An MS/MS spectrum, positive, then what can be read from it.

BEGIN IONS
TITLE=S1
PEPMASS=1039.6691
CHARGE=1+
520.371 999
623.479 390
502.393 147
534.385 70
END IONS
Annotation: Best ion formula, uncertain: C52H101N2O14P2+. A better scan would help confirm this. Much of the strong signal is not assigned to this ion. RT = 6.9 min

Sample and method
Species: Homo sapiens
MS platform: LTQ Velos ETD
Study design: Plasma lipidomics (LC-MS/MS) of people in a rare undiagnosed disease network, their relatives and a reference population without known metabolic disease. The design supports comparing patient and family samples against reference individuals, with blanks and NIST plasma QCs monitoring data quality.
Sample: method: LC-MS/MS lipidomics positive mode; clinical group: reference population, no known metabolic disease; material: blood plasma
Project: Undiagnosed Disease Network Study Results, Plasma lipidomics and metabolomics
